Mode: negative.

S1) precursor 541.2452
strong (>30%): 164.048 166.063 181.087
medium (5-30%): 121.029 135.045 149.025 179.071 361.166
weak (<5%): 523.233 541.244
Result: Ion formula probably C30H37O9-. Estimated probability 0.51. CE 27.5.
Peaks:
- 541.244 C30H37O9- (precursor)
- 523.233 C30H35O8- (H2O lost)
- 361.166 C20H25O6-
- 181.087 C10H13O3-
- 179.071 C10H11O3-
- 166.063 C9H10O3-•
- 164.048 C9H8O3-•
- 149.025 C8H5O3-
- 135.045 C8H7O2-
- 121.029 C7H5O2-

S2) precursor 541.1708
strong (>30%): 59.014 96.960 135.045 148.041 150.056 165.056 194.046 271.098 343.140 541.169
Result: By mass alone: 59.014 C2H3O2-. Candidate ion formulas, none certain: C20H33N2O13S- (score 0.12, explains 97%). CE 27.5.

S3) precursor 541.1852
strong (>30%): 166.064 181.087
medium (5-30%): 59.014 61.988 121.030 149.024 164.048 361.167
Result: Ion formula probably C26H34ClO10-. Estimated probability 0.64. CE 27.5.
Peaks:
- 361.167 C20H25O6-
- 181.087 C10H13O3-
- 166.064 C9H10O3-•
- 164.048 C9H8O3-•
- 149.024 C8H5O3-
- 121.030 C7H5O2-
- 59.014 C2H3O2-

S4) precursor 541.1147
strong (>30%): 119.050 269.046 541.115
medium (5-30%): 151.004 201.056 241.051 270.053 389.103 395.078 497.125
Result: [M-H]- of C30H22O10; a weak lead is O=C1CC(c2ccc(Oc3c(O)cc4c(c3O)C(=O)CC(c3ccc(O)cc3)O4)cc2)Oc2cc(O)cc(O)c21 or something close to it. Estimated probability 0.51. CE 27.5.
Peaks:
- 541.115 C30H21O10- (precursor)
- 497.125 C29H21O8- (CO2 lost)
- 395.078 C21H15O8-
- 389.103 C23H17O6-
- 270.053 C15H10O5-•
- 269.046 C15H9O5-
- 241.051 C14H9O4-
- 201.056 C12H9O3-
- 119.050 C8H7O-
Candidates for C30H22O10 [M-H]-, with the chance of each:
- O=C1CC(c2ccc(Oc3c(O)cc4c(c3O)C(=O)CC(c3ccc(O)cc3)O4)cc2)Oc2cc(O)cc(O)c21 26%
- Tetrahydroamentoflavone, O=C1CC(c2ccc(O)c(-c3c(O)cc(O)c4c3OC(c3ccc(O)cc3)CC4=O)c2)Oc2cc(O)cc(O)c21 7%
- not listed 67%

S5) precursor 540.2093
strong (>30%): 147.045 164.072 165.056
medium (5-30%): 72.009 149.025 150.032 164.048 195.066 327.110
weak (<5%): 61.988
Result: Candidate ion formulas, none certain: C25H34NO12- (score 0.89, explains 93%). The first would be C25H35NO12 as [M-H]-. If C25H34NO12-: fragment formulas: 195.066 C10H11O4-, 165.056 C9H9O3-, 164.072 C9H10NO2-, 149.025 C8H5O3-, 147.045 C9H7O2-, 72.009 C2H2NO2-. CE 27.5.

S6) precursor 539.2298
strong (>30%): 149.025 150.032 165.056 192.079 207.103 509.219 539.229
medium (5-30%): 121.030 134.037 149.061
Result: Ion formula probably C30H35O9-. Estimated probability 0.58. CE 27.5.
Peaks:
- 539.229 C30H35O9- (precursor)
- 509.219 C29H33O8- (CH2O lost)
- 207.103 C12H15O3-
- 192.079 C11H12O3-•
- 165.056 C9H9O3-
- 150.032 C8H6O3-•
- 149.061 C9H9O2-
- 149.025 C8H5O3-
- 134.037 C8H6O2-•
- 121.030 C7H5O2-

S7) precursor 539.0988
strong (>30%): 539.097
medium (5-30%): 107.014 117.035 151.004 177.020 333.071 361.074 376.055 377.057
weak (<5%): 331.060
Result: C30H19O10-; most likely C30H20O10 as [M-H]-. No structure assigned. Estimated probability 0.80. CE 27.5.
Peaks:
- 539.097 C30H19O10- (precursor)
- 331.060 C20H11O5-
- 177.020 C9H5O4-
- 117.035 C8H5O-

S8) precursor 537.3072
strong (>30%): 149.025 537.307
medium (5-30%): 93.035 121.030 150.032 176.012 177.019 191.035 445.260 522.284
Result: Candidate ion formulas, none certain: C29H45O9- (score 0.87, explains 96%). The first would be C29H46O9 as [M-H]-. If C29H45O9-: assigned ions: 445.260 C26H37O6-, 191.035 C10H7O4-, 177.019 C9H5O4-, 149.025 C8H5O3-, 121.030 C7H5O2-, 93.035 C6H5O-. CE 27.5.

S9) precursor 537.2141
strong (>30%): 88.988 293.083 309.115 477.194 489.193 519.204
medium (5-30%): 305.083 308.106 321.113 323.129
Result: Losses from the precursor: H2O to 519.204, C2H4O2 to 477.194. Candidate ion formulas, none certain: C31H29N4O5- (score 0.33, explains 88%). CE 27.5.

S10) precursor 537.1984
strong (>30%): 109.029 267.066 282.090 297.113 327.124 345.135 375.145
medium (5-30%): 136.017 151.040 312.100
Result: [M-H]- of C26H34O12; a weak lead is COc1cc(C2OCC(C(O)c3ccc(OC4OC(CO)C(O)C(O)C4O)c(OC)c3)C2CO)ccc1O or something close to it. Likely class: Lignan glycosides. Estimated probability 0.52. CE 27.5.
Peaks:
- 375.145 C20H23O7-
- 345.135 C19H21O6-
- 327.124 C19H19O5-
- 312.100 C18H16O5-•
- 297.113 C18H17O4-
- 282.090 C17H14O4-•
- 267.066 C16H11O4-
- 151.040 C8H7O3-
- 136.017 C7H4O3-•
- 109.029 C6H5O2-
Candidates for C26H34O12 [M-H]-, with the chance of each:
- COc1cc(C(O)C2COC(c3ccc(OC4OC(CO)C(O)C(O)C4O)c(OC)c3)C2CO)ccc1O 30%
- COc1cc(C2OCC(C(O)c3ccc(OC4OC(CO)C(O)C(O)C4O)c(OC)c3)C2CO)ccc1O 15%
- olivil 4-O-glucopyranoside, COc1cc(CC2(O)COC(c3ccc(OC4OC(CO)C(O)C(O)C4O)c(OC)c3)C2CO)ccc1O 3%
- not listed 52%

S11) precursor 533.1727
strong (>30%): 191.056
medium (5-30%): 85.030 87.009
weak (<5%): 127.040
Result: Ion formula probably C19H33O17-. Estimated probability 0.82. CE 27.5.
Peaks:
- 191.056 C7H11O6-
- 127.040 C6H7O3-
- 87.009 C3H3O3-
- 85.030 C4H5O2-

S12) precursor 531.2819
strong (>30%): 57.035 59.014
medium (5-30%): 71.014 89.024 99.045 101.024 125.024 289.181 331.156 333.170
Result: Ion formula probably C26H43O11-. Estimated probability 0.80. CE 27.5.
Peaks:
- 289.181 C18H25O3-
- 125.024 C6H5O3-
- 101.024 C4H5O3-
- 99.045 C5H7O2-
- 89.024 C3H5O3-
- 71.014 C3H3O2-
- 59.014 C2H3O2-
- 57.035 C3H5O-

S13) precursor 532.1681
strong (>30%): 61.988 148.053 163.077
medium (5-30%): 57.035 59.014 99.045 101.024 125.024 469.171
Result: Candidate ion formulas, none certain: C22H30NO14- (score 0.79, explains 100%). If C22H30NO14-: fragments: 163.077 C10H11O2-, 125.024 C6H5O3-, 101.024 C4H5O3-, 99.045 C5H7O2-, 59.014 C2H3O2-, 57.035 C3H5O-. CE 27.5.

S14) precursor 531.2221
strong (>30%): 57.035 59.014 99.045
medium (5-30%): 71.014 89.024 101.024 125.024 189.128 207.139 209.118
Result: By mass alone: 125.024 C6H5O3-, 101.024 C4H5O3-, 99.045 C5H7O2-, 89.024 C3H5O3-, 71.014 C3H3O2-, 59.014 C2H3O2-, 57.035 C3H5O-. Candidate ion formulas, none certain: C28H35O10- (score 0.46, explains 100%). CE 27.5.

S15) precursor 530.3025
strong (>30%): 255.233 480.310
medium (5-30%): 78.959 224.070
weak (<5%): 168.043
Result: Probably LPC 16:0, C24H50NO7P, as [M+Cl]-. Estimated probability 0.85. CE 27.5.
Peaks:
- 255.233 C16H31O2-

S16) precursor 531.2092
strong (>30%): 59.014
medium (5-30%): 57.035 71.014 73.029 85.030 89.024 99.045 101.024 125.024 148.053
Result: [M+CH3COO]- of C22H32O11; a weak lead is Eugenol rutinoside, C=CCc1ccc(OC2OC(COC3OC(C)C(O)C(O)C3O)C(O)C(O)C2O)c(OC)c1 or something close to it. Estimated probability 0.50. CE 27.5.
Peaks:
- 148.053 C9H8O2-•
- 125.024 C6H5O3-
- 101.024 C4H5O3-
- 99.045 C5H7O2-
- 89.024 C3H5O3-
- 85.030 C4H5O2-
- 73.029 C3H5O2-
- 71.014 C3H3O2-
- 59.014 C2H3O2-
- 57.035 C3H5O-
Candidates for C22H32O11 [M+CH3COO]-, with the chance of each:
- Eugenol rutinoside, C=CCc1ccc(OC2OC(COC3OC(C)C(O)C(O)C3O)C(O)C(O)C2O)c(OC)c1 17%
- not listed 83%

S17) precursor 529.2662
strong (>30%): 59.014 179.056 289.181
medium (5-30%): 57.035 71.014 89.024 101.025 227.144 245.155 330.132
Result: C26H41O11-; most likely C24H38O9 as [M+CH3COO]-. No structure assigned. Estimated probability 0.84. CE 27.5.
Peaks:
- 330.132 C15H22O8-•
- 289.181 C18H25O3-
- 245.155 C16H21O2-
- 227.144 C16H19O-
- 179.056 C6H11O6-
- 101.025 C4H5O3-
- 89.024 C3H5O3-
- 71.014 C3H3O2-
- 59.014 C2H3O2-
- 57.035 C3H5O-

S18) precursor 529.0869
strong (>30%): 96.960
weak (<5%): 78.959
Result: Reads as inorganic or metal-containing ion. Estimated probability 0.80. CE 27.5.

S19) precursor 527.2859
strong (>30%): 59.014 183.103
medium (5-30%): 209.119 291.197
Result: Ion formula probably C27H43O10-. Estimated probability 0.81. CE 27.5.
Peaks:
- 291.197 C18H27O3-
- 209.119 C12H17O3-
- 183.103 C10H15O3-
- 59.014 C2H3O2-

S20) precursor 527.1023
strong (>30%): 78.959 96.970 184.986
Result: Reads as inorganic or metal-containing ion. Estimated probability 0.80. CE 27.5.

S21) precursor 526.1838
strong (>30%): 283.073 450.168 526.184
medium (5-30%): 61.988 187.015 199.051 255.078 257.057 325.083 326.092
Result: Candidate ion formulas, none certain: C26H28N3O9- (score 0.09, explains 93%). CE 27.5.

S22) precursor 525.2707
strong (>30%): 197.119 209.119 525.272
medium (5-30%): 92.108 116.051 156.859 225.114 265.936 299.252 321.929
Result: Ion formula probably C27H41O10-. Estimated probability 0.86. CE 27.5.
Peaks:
- 525.272 C27H41O10- (precursor)
- 225.114 C12H17O4-
- 209.119 C12H17O3-
- 197.119 C11H17O3-

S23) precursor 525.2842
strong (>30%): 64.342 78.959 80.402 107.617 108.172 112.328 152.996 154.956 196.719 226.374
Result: Ion formula C24H46O10P-; adduct and structure open. Some main peaks are unassigned, so the spectrum may be mixed. CE 27.5.

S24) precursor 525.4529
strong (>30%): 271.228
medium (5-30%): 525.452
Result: C32H61O5-; most likely C32H62O5 as [M-H]-. No structure assigned. Estimated probability 0.84. CE 27.5.
Peaks:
- 525.452 C32H61O5- (precursor)
- 271.228 C16H31O3-
Candidates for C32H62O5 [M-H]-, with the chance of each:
- 2-(16-hydroxyhexadecanoyloxy)hexadecanoic acid, CCCCCCCCCCCCCCC(OC(=O)CCCCCCCCCCCCCCCO)C(=O)O 20%
- 16-(16-hydroxyhexadecanoyloxy)hexadecanoic acid, O=C(O)CCCCCCCCCCCCCCCOC(=O)CCCCCCCCCCCCCCCO 4%
- not listed 76%

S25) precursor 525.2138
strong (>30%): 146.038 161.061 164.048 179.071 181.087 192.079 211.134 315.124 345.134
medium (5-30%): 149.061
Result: Ion formula probably C29H33O9-. Estimated probability 0.61. CE 27.5.
Peaks:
- 345.134 C19H21O6-
- 315.124 C18H19O5-
- 211.134 C12H19O3-
- 192.079 C11H12O3-•
- 181.087 C10H13O3-
- 179.071 C10H11O3-
- 164.048 C9H8O3-•
- 161.061 C10H9O2-
- 149.061 C9H9O2-
- 146.038 C9H6O2-•

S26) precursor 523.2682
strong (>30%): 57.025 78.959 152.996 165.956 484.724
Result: Probably PA 21:1;O2, C24H45O10P, as [M-H]-. Estimated probability 0.71. CE 27.5.
Peaks:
- 152.996 C3H6O5P-
- 78.959 O3P-

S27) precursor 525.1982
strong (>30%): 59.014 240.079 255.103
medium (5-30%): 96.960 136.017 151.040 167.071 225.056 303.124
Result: Ion formula probably C25H33O12-. Estimated probability 0.85. CE 27.5.
Peaks:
- 303.124 C17H19O5-
- 255.103 C16H15O3-
- 240.079 C15H12O3-•
- 225.056 C14H9O3-
- 167.071 C9H11O3-
- 151.040 C8H7O3-
- 59.014 C2H3O2-
Candidates, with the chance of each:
- briarlide H, CC(=O)OC1CC(C)=CC2OC(=O)C3(C)OC23C(OC(C)=O)C2C(C)(O)C(O)C=CC2(C)C1O as [M+HCOO]- 7%
- Phaseolus epsilon, C=C1CC23CC1(O)CCC2C12CC(OC4OC(CO)C(O)C(O)C4O)C(O)C(C)(C(=O)O1)C2C3C(=O)O as [M-H]- 3%
- not listed 90%

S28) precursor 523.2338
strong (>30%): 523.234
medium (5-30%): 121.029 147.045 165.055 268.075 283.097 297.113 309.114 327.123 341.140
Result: Ion formula probably C30H35O8-. Estimated probability 0.84. CE 27.5.
Peaks:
- 523.234 C30H35O8- (precursor)
- 341.140 C20H21O5-
- 327.123 C19H19O5-
- 309.114 C19H17O4-
- 297.113 C18H17O4-
- 283.097 C17H15O4-
- 268.075 C16H12O4-•
- 165.055 C9H9O3-
- 147.045 C9H7O2-
- 121.029 C7H5O2-

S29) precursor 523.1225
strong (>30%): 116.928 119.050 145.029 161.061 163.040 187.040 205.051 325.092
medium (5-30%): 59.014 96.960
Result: [M+Cl]- of C21H28O13; probably O=C(C=Cc1ccc(O)cc1)OCC1OC(O)C(OC2OC(CO)C(O)C(O)C2O)C(O)C1O or a near isomer. Estimated probability 0.85. CE 27.5.
Peaks:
- 325.092 C15H17O8-
- 205.051 C11H9O4-
- 187.040 C11H7O3-
- 163.040 C9H7O3-
- 161.061 C10H9O2-
- 145.029 C9H5O2-
- 119.050 C8H7O-
- 59.014 C2H3O2-
Candidates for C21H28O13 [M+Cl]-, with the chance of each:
- O=C(C=Cc1ccc(O)cc1)OCC1OC(OCC2OC(O)C(O)C(O)C2O)C(O)C(O)C1O 6%
- O=C(C=Cc1ccc(O)cc1)OCC1OC(OC2C(CO)OC(O)C(O)C2O)C(O)C(O)C1O (in silico) 4%
- O=C(C=Cc1ccc(O)cc1)OCC1OC(O)C(OC2OC(CO)C(O)C(O)C2O)C(O)C1O 4%
- not listed 86%

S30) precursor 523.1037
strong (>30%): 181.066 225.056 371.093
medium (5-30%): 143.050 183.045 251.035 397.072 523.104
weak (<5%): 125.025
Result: C30H19O9-; most likely C30H20O9 as [M-H]-. No structure assigned. Estimated probability 0.72. CE 27.5.
Peaks:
- 523.104 C30H19O9- (precursor)
- 397.072 C24H13O6-
- 371.093 C23H15O5-
- 225.056 C14H9O3-
- 183.045 C12H7O2-
- 181.066 C13H9O-
- 143.050 C10H7O-
- 125.025 C6H5O3-

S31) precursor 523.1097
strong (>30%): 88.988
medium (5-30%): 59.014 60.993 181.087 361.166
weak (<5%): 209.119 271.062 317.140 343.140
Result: By mass alone: 59.014 C2H3O2-. Candidate ion formulas, none certain: C24H27O9S2- (score 0.14, explains 100%). CE 27.5.

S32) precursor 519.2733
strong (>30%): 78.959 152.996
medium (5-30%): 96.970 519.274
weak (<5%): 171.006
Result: C25H44O9P-; most likely C25H45O9P as [M-H]-. No structure assigned. Estimated probability 0.89. CE 27.5.
Peaks:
- 519.274 C25H44O9P- (precursor)
- 171.006 C3H8O6P-
- 152.996 C3H6O5P-
- 96.970 H2O4P-
- 78.959 O3P-

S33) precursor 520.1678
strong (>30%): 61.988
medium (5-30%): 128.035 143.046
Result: By mass alone: 143.046 C5H7N2O3-, 128.035 C5H6NO3-. Candidate ion formulas, none certain: C22H26N5O10- (score 0.16, explains 100%). CE 27.5.

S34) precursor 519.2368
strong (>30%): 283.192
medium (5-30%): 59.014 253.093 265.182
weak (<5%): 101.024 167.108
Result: Candidate ion formulas, none certain: C24H40O10P- (score 0.86, explains 85%). The first would be C24H41O10P as [M-H]-. If C24H40O10P-: peaks explained: 283.192 C16H27O4-, 265.182 C16H25O3-, 167.108 C10H15O2-, 101.024 C4H5O3-, 59.014 C2H3O2-. CE 27.5.

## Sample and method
Species named by the depositors: Cycas revoluta
MS platform: Q Exactive
Dataset: Reference metabolome of Cycas revoluta, several tissues, redundant spectra removed
